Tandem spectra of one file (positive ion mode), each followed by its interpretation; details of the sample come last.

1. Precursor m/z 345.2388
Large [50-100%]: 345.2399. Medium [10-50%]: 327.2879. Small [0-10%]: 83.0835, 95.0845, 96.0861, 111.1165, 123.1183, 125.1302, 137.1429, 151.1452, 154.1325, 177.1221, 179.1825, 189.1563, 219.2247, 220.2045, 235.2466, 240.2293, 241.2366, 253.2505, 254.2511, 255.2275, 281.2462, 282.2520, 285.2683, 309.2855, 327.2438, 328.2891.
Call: Ion formula C20H34NaO3+; adduct and structure open. Another ion of the same compound would help confirm this. RT 7.3 min.

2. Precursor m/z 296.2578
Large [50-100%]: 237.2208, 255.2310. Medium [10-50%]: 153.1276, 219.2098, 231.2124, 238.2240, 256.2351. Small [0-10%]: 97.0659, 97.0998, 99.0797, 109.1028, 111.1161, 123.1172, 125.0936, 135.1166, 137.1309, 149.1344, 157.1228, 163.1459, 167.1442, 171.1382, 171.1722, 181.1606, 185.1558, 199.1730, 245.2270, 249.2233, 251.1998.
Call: Tentative composition C18H34NO2+. A better scan would help confirm this. Estimated probability 0.82. RT 7.2 min.
Fragment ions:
  255.2310: C16H31O2+ (C2H3N lost)
  251.1998: C16H27O2+ (C2H7N lost)
  237.2208: C16H29O+ (C2H5NO lost)
  219.2098: C16H27+ (C2H7NO2 lost)
  171.1382: C10H19O2+
  157.1228: C9H17O2+
  153.1276: C10H17O+
  137.1309: C10H17+
  135.1166: C10H15+
  123.1172: C9H15+
  111.1161: C8H15+
  99.0797: C6H11O+
  97.0998: C7H13+

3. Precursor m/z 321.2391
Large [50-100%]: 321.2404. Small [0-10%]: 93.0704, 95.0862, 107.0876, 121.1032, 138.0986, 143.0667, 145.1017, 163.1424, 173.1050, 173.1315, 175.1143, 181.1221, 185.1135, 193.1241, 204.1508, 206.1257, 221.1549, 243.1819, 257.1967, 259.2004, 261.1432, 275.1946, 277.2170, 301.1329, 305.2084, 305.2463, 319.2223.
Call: Tentative composition C18H34NaO3+. A better scan would help confirm this. RT 7.2 min.

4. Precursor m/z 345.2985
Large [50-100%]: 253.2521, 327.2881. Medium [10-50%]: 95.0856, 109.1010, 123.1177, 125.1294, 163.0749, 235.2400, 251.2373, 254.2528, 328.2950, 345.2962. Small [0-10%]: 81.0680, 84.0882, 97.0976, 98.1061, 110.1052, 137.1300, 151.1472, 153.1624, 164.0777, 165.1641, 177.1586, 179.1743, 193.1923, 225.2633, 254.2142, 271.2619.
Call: Tentatively the lipid MG 17:0 (C20H40O4, [M+H]+). Estimated probability 0.54. RT 7.4 min.
Fragment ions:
  345.2962: C20H41O4+ precursor
  327.2881: C20H39O3+ (H2O lost)
  271.2619: C17H35O2+ (C3H6O2 lost)
  253.2521: C17H33O+ (C3H8O3 lost)
  251.2373: C17H31O+ (C3H10O3 lost)
  235.2400: C17H31+
  165.1641: C12H21+
  153.1624: C11H21+
  151.1472: C11H19+
  123.1177: C9H15+
  109.1010: C8H13+
  95.0856: C7H11+

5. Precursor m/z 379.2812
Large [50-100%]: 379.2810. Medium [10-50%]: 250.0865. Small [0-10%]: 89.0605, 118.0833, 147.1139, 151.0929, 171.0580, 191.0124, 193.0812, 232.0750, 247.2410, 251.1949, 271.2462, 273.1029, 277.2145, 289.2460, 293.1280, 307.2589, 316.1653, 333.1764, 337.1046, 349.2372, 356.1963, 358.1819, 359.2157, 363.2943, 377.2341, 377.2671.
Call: Ion formula C21H40NaO4+; adduct and structure open. Another ion of the same compound would help confirm this. RT 7.3 min.

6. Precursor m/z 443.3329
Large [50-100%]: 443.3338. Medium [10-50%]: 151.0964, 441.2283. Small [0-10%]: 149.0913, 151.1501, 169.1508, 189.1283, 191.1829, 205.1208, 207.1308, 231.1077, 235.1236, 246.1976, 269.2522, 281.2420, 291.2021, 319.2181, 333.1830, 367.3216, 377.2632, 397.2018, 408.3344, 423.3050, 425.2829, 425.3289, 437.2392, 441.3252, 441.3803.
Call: Tentative composition C23H48NaO6+. Another ion of the same compound would help confirm this. RT 7.1 min.

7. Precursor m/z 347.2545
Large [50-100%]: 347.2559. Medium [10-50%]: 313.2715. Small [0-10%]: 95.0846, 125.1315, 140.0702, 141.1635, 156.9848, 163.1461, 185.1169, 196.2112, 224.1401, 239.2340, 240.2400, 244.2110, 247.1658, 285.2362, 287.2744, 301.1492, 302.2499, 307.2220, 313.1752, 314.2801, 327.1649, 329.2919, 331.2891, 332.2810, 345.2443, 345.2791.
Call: Ion formula C20H36NaO3+; adduct and structure open. Another ion of the same compound would help confirm this. RT 7.2 min.

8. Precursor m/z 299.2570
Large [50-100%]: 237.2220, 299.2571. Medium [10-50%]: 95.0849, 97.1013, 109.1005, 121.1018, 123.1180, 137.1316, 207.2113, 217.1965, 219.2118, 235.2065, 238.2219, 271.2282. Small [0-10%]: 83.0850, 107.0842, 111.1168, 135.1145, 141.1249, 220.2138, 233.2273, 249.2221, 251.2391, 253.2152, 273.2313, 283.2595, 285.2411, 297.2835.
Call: Ion formula C18H35O3+; adduct and structure open. A better scan would help confirm this. Estimated probability 0.95. RT 7.3 min.
Fragment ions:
  299.2571: C18H35O3+ precursor
  285.2411: C17H33O3+ (CH2 lost)
  271.2282: C16H31O3+ (C2H4 lost)
  253.2152: C16H29O2+ (C2H6O lost)
  249.2221: C17H29O+ (CH6O2 lost)
  237.2220: C16H29O+ (C2H6O2 lost)
  235.2065: C16H27O+ (C2H8O2 lost)
  233.2273: C17H29+ (CH6O3 lost)
  219.2118: C16H27+ (C2H8O3 lost)
  207.2113: C15H27+ (C3H8O3 lost)
  137.1316: C10H17+
  121.1018: C9H13+
  111.1168: C8H15+
  109.1005: C8H13+
  107.0842: C8H11+
  97.1013: C7H13+
  95.0849: C7H11+
  83.0850: C6H11+

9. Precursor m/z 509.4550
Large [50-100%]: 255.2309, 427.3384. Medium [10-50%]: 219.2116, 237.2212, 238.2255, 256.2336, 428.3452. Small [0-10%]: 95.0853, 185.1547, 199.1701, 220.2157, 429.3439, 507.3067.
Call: Ion formula C32H61O4+; adduct and structure open. Some main peaks are unassigned, so the spectrum may be mixed. RT 7.2 min.

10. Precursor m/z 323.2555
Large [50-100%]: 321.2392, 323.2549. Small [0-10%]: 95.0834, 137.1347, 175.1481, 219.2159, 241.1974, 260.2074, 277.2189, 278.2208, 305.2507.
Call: Ion formula C20H35O3+; adduct and structure open. A better scan would help confirm this. RT 7.2 min.

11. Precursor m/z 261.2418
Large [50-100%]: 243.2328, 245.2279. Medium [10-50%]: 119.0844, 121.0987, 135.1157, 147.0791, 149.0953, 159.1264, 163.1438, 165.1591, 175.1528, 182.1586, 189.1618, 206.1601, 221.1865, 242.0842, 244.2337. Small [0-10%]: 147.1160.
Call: Tentative composition C15H33O3+. RT 7.4 min.

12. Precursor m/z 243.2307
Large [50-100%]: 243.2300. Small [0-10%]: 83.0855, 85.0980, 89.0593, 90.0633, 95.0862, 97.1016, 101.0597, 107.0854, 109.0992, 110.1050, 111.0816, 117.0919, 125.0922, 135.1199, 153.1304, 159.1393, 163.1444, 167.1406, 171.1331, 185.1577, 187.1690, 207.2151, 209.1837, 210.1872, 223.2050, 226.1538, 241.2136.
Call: Ion formula C15H31O2+; adduct and structure open. RT 7.3 min.

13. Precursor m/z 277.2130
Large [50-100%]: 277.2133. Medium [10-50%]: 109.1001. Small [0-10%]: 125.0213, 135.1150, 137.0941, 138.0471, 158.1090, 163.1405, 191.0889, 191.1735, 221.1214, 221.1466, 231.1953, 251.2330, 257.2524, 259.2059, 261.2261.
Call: Tentative composition C16H30NaO2+. A better scan would help confirm this. RT 7.2 min.

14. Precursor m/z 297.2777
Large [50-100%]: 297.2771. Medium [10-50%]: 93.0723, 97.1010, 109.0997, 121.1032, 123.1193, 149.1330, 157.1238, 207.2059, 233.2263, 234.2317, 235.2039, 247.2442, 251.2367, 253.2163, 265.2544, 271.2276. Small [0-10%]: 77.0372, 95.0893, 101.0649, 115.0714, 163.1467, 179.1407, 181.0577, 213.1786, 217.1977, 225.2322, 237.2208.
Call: Ion formula C19H37O2+; adduct and structure open. RT 7.4 min.

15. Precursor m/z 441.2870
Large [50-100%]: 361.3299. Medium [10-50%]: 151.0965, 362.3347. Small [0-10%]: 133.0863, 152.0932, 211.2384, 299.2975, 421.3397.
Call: Likely formula C21H44O7S ([M+H]+, ion C21H45O7S+). A better scan would help confirm this. Estimated probability 0.70. RT 7.3 min.
Fragment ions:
  361.3299: C21H45O4+ (SO3 lost)
  151.0965: C6H15O4+
  133.0863: C6H13O3+
Ranked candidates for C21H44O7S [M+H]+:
  2-[2-(2-pentadecoxyethoxy)ethoxy]ethyl hydrogen sulfate, CCCCCCCCCCCCCCCOCCOCCOCCOS(=O)(=O)O 27%
  CCCCCCC(CCCC)COCCOCCOCCOCCCS(=O)(=O)O 9%
  not listed 64%

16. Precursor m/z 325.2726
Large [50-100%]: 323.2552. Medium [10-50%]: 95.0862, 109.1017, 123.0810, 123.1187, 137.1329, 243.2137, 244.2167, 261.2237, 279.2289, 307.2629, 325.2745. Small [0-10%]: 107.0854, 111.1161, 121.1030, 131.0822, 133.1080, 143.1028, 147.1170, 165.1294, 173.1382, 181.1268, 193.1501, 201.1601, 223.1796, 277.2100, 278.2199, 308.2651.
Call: Ion formula C20H37O3+; adduct and structure open. RT 7.2 min.

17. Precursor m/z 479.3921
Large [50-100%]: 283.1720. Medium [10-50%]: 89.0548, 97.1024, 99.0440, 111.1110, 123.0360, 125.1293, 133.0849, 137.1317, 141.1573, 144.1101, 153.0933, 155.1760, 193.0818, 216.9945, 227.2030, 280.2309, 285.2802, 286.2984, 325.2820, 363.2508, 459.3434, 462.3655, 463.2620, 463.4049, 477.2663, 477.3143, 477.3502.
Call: Precursor loses NH3 to 462.3655. Fragments with one fitting formula: 137.1317 C10H17+. No confident formula. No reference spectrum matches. RT 7.4 min.

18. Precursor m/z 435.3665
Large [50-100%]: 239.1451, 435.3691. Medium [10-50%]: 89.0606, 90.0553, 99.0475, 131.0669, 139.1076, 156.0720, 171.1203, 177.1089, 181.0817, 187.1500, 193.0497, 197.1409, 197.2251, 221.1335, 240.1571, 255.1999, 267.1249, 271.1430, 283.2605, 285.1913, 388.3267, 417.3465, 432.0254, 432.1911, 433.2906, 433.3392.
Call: Ion formula C24H51O6+; adduct and structure open. A better scan would help confirm this. Some main peaks are unassigned, so the spectrum may be mixed. RT 7.4 min.

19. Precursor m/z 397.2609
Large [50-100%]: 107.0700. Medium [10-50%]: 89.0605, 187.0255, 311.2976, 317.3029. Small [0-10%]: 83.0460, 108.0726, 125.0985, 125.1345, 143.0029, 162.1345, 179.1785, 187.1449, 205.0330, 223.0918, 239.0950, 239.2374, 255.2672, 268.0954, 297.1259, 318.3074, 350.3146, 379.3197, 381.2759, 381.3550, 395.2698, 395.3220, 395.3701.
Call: Tentative composition C19H41O6S+. Estimated probability 0.57. RT 7.1 min.
Fragment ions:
  317.3029: C19H41O3+ (SO3 lost)
  255.2672: C17H35O+
  239.2374: C16H31O+
  239.0950: C9H19O5S+
  187.0255: C4H11O6S+
  179.1785: C13H23+
  107.0700: C4H11O3+
  89.0605: C4H9O2+
Ranked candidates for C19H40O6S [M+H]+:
  CCCCCCCCCCCC(CCS(=O)(=O)O)COCCOCCO 14%
  CCCCCCC(CCCC)COCCOCCOCCCS(=O)(=O)O 6%
  2-(2-pentadecoxyethoxy)ethyl hydrogen sulfate, CCCCCCCCCCCCCCCOCCOCCOS(=O)(=O)O 4%
  not listed 76%

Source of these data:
Sample origin: Homo sapiens
Instrument: maXis
Preparation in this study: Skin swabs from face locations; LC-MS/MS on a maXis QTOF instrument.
Time: day 1, 8 hours after first use
Material: facial skin swab
Treatment: Colgate facial cleanser
Dataset: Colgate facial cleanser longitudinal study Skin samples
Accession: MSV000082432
